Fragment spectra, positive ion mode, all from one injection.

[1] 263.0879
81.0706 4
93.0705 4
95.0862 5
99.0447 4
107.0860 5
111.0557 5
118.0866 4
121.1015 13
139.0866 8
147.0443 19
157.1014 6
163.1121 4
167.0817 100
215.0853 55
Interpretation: Best ion formula, uncertain: C12H16NaO5+. This ion alone may not settle the call. Retention 619 s.

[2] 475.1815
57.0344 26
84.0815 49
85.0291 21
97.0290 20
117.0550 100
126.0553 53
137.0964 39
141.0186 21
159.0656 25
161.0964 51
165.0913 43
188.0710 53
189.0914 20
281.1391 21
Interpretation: By mass alone: 117.0550 C5H9O3+, 97.0290 C5H5O2+, 85.0291 C4H5O2+, 84.0815 C5H10N+, 57.0344 C3H5O+. Possible markers: 84.0815 (lysine or pipecolate immonium). No confident formula. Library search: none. Retention 619 s.

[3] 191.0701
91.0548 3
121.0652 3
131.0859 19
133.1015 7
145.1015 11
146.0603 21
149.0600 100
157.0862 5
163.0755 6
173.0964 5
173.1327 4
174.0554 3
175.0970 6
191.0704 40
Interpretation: Losses from the precursor: C2H2O to 149.0600. Best ion formula, uncertain: C11H11O3+. Retention 620 s.

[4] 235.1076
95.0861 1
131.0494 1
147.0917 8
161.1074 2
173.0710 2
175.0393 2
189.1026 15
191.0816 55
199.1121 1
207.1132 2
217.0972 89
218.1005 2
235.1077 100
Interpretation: Losses from the precursor: H2O to 217.0972, CH2O2 to 189.1026. Tentatively 4-(2-hydroxyethyl)-6,7-dimethyl-1H-quinoxaline-2,3-dione, Cc1cc2[nH]c(=O)c(=O)n(CCO)c2cc1C (C12H14N2O3, [M+H]+). Retention 621 s.
Ranked candidates for C12H14N2O3 [M+H]+: 4-(2-hydroxyethyl)-6,7-dimethyl-1H-quinoxaline-2,3-dione, Cc1cc2[nH]c(=O)c(=O)n(CCO)c2cc1C 0.56 | not listed 0.44

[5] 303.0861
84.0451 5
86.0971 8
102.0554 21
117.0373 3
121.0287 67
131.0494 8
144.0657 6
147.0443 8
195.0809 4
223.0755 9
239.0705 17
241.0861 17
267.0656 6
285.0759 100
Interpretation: Losses from the precursor: H2O to 285.0759, CH2O2 + H2O to 239.0705. Main product ions: 285.0759 C16H13O5+, 121.0287 C7H5O2+. Likely formula C16H14O6 ([M+H]+, ion C16H15O6+). Retention 621 s.

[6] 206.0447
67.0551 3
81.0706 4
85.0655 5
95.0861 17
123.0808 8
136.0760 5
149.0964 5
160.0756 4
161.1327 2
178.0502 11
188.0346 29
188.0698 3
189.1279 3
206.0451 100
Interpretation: Losses from the precursor: H2O to 188.0346, CO to 178.0502. The ion is C10H8NO4+. A better scan would help confirm this. Retention 621 s.

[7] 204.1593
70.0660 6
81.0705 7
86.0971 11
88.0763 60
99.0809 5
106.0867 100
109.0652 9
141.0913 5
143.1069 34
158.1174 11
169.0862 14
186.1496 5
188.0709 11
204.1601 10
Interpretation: Losses from the precursor: C2H6O to 158.1174. Assigned ions: 158.1174 C8H16NO2+, 143.1069 C8H15O2+, 109.0652 C7H9O+, 106.0867 C4H12NO2+, 88.0763 C4H10NO+, 86.0971 C5H12N+. Likely N,N-bis(2-hydroxyethyl)hexanamide, CCCCCC(=O)N(CCO)CCO (C10H21NO3, [M+H]+). Retention 621 s.
Ranked candidates for C10H21NO3 [M+H]+: N,N-bis(2-hydroxyethyl)hexanamide, CCCCCC(=O)N(CCO)CCO 0.73 | not listed 0.27

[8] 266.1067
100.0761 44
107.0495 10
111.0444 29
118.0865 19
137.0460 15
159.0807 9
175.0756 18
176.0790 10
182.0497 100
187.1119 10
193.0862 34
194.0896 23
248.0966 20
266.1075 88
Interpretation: Losses from the precursor: H2O to 248.0966. Tentatively CSc1nc(NCC=C(C)CO)c2[nH]cnc2n1 (C11H15N5OS, [M+H]+). A better scan would help confirm this. Retention 623 s.
Ranked candidates for C11H15N5OS [M+H]+: CSc1nc(NCC=C(C)CO)c2[nH]cnc2n1 0.65 | not listed 0.35

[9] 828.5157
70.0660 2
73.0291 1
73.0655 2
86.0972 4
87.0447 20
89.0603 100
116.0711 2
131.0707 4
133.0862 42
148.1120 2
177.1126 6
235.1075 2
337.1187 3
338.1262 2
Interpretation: Tentatively OCCOCCOCCOCCOCCOCCOCCOCCOCCOCCOCCOCCOCCOCCOCCOCCOCCOCCO (C36H74O19, [M+NH4]+). Retention 623 s.
Ranked candidates for C36H74O19 [M+NH4]+: OCCOCCOCCOCCOCCOCCOCCOCCOCCOCCOCCOCCOCCOCCOCCOCCOCCOCCO 0.70 | not listed 0.30

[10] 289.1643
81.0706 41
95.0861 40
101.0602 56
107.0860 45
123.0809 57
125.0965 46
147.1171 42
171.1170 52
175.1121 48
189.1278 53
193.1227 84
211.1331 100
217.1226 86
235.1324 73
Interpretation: Losses from the precursor: 3 H2O to 235.1324. Fragments: 217.1226 C14H17O2+, 211.1331 C12H19O3+, 193.1227 C12H17O2+. Likely formula C14H24O6 ([M+H]+, ion C14H25O6+). Retention 624 s.

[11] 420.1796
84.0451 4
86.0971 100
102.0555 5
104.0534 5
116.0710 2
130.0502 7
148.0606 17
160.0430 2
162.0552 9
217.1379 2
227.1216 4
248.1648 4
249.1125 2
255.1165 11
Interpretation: Likely formula C17H29N3O7S ([M+H]+, ion C17H30N3O7S+). Retention 624 s.
Ranked candidates for C17H29N3O7S [M+H]+: CSCCC(NC=O)C(=O)NC(CC(C)C)C(=O)NC(CCC(=O)O)C(=O)O 0.49 | not listed 0.51

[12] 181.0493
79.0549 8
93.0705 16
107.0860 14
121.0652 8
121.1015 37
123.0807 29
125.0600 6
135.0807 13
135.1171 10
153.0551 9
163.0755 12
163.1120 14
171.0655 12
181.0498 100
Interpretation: Losses from the precursor: CO to 153.0551. The ion is C9H9O4+. Retention 625 s.

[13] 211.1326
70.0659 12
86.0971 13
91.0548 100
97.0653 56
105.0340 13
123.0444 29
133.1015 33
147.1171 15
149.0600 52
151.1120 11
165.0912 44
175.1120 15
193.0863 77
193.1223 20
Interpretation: Losses from the precursor: H2O to 193.1223, 2 H2O to 175.1120, C2H6O to 165.0912, CH2O2 + H2O to 147.1171. By mass alone: 147.1171 C11H15+, 133.1015 C10H13+, 97.0653 C6H9O+, 91.0548 C7H7+, 86.0971 C5H12N+. Possible markers: 91.0548 (benzyl or tropylium). No confident formula. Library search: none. Retention 625 s.

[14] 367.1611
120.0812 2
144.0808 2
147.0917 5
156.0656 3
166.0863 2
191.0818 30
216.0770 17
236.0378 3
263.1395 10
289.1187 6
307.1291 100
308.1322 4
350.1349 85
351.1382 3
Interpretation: Losses from the precursor: NH3 to 350.1349. Main product ions: 350.1349 C16H20N3O6+, 307.1291 C15H19N2O5+. Likely formula C16H19N3O6 ([M+NH4]+, ion C16H23N4O6+). Retention 626 s.

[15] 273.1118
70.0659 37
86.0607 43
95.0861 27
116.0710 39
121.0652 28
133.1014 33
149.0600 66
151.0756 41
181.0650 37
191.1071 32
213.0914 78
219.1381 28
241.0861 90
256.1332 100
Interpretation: Losses from the precursor: CH4O to 241.0861, C2H4O2 to 213.0914. By mass alone: 133.1014 C10H13+, 116.0710 C5H10NO2+, 95.0861 C7H11+, 86.0607 C4H8NO+, 70.0659 C4H8N+. Possible markers: 70.0659 (proline immonium). No confident formula. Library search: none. Retention 626 s.

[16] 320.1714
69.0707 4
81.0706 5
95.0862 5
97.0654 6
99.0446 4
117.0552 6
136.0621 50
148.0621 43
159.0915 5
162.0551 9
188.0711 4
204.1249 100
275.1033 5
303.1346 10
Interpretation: Likely formula C15H21N5O3 ([M+H]+, ion C15H22N5O3+). Retention 627 s.
Ranked candidates for C15H21N5O3 [M+H]+: CC(C)=CCNc1ncnc2c1ncn2C1CC(O)C(CO)O1 0.30 | 5  -Deoxy-deoxyzeatin riboside, CC(C)=CCNc1ncnc2c1ncn2C1OC(C)C(O)C1O 0.04 | not listed 0.66

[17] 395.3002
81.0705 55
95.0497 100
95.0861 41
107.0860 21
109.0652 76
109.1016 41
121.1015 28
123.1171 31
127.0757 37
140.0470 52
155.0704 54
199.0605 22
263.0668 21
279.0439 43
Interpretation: By mass alone: 123.1171 C9H15+, 109.1016 C8H13+, 95.0861 C7H11+, 95.0497 C6H7O+, 81.0705 C6H9+. No confident formula. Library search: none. Retention 628 s.

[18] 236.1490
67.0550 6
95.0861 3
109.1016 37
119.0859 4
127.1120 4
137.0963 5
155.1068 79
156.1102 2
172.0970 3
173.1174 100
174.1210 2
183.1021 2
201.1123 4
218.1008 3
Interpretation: Tentatively 2-Hydroxydecanedioic acid, O=C(O)CCCCCCCC(O)C(=O)O (C10H18O5, [M+NH4]+). Retention 629 s.
Ranked candidates for C10H18O5 [M+NH4]+: 2-Hydroxydecanedioic acid, O=C(O)CCCCCCCC(O)C(=O)O 0.53 | not listed 0.47

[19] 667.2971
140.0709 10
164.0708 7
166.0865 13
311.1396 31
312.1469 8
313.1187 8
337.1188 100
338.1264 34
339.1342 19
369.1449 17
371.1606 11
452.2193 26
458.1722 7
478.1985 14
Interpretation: Assigned ions: 338.1264 C16H20NO7+, 337.1188 C19H17N2O4+, 311.1396 C18H19N2O3+. Likely formula C34H42N4O10 ([M+H]+, ion C34H43N4O10+). Retention 630 s.

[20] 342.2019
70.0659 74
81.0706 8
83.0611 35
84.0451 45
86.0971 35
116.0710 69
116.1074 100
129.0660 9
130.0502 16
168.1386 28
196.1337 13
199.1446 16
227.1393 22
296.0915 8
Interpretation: Likely formula C16H27N3O5 ([M+H]+, ion C16H28N3O5+). A better scan would help confirm this. Retention 631 s.

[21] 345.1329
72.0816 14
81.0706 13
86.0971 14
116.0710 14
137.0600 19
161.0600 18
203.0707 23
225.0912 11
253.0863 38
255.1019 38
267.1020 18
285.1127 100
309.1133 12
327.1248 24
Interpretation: Losses from the precursor: H2O to 327.1248, 2 H2O to 309.1133, C2H4O2 to 285.1127. By mass alone: 116.0710 C5H10NO2+, 86.0971 C5H12N+, 81.0706 C6H9+, 72.0816 C4H10N+. No confident formula. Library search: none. Retention 632 s.

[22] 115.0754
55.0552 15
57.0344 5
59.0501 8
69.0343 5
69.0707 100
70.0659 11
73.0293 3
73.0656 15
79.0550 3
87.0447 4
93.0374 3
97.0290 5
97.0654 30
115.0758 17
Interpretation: Losses from the precursor: H2O to 97.0654, C2H2O to 73.0656, CH2O2 to 69.0707, C2H4O2 to 55.0552. By mass alone: 97.0654 C6H9O+, 73.0656 C4H9O+, 70.0659 C4H8N+, 69.0707 C5H9+, 55.0552 C4H7+. No confident formula. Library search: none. Retention 632 s.

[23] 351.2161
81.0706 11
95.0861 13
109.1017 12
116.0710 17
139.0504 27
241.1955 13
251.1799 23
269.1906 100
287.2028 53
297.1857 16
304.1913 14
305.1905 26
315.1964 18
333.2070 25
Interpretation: Losses from the precursor: H2O to 333.2070, 2 H2O to 315.1964, 3 H2O to 297.1857. By mass alone: 139.0504 C6H7N2O2+, 116.0710 C5H10NO2+, 109.1017 C8H13+, 95.0861 C7H11+, 81.0706 C6H9+. No confident formula. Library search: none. Retention 633 s.

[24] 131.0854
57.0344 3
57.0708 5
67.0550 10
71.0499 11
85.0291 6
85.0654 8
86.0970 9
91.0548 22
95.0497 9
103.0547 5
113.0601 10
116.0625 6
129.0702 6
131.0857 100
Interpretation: Losses from the precursor: C2H4 to 103.0547. By mass alone: 129.0702 C10H9+, 103.0547 C8H7+, 91.0548 C7H7+, 67.0550 C5H7+, 57.0708 C4H9+. Possible markers: 91.0548 (benzyl or tropylium). No confident formula. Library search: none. Retention 634 s.

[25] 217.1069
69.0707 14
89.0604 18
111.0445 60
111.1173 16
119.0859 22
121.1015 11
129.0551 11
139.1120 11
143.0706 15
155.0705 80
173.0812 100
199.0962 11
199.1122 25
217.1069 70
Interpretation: Losses from the precursor: H2O to 199.0962. Best ion formula, uncertain: C10H17O5+. Retention 634 s.
Ranked candidates: Lactone G (AA-DEG), O=C1CCCCC(=O)OCCOCCO1 as [M+H]+ 0.08 | bis(2-hydroxyethyl) hexanedioate, O=C(CCCCC(=O)OCCO)OCCO as [M+H-H2O]+ 0.03 | not listed 0.89

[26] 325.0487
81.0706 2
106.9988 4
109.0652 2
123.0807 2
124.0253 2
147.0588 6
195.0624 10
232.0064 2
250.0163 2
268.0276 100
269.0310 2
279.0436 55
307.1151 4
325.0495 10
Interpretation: Losses from the precursor: CH2O2 to 279.0436. Tentative formulas, best first: C13H13N2O6S+ (89% of fragment height). The first would be C13H12N2O6S as [M+H]+. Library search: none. Retention 635 s.

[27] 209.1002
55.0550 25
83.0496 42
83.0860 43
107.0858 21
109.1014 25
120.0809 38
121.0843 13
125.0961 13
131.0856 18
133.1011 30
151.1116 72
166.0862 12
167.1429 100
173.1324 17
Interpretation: Best ion formula, uncertain: C11H14NO3+. The selected precursor is its M+1 isotope peak. Retention 635 s.

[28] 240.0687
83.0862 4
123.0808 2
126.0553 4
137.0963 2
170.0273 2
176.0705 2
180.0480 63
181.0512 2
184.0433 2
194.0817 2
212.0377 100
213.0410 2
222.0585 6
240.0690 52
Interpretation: Losses from the precursor: C2H4 to 212.0377, C2H4O2 to 180.0480. Tentative formulas, best first: C11H14NO3S+ (91% of fragment height). The first would be C11H13NO3S as [M+H]+. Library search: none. Retention 636 s.

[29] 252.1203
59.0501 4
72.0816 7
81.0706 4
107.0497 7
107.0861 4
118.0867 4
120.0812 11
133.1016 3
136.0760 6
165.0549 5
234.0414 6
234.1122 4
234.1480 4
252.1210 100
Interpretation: Best ion formula, uncertain: C11H19NNaO4+. This ion alone may not settle the call. Retention 636 s.

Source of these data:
Source: Mus musculus
MS platform: Q-Exactive
Study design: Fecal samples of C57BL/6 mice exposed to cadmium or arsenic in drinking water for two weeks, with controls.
Run details: time: 2 weeks exposure; material: feces; method: nanoLC Q-Exactive positive DDA; strain: C57BL/6; medium: drinking water
Data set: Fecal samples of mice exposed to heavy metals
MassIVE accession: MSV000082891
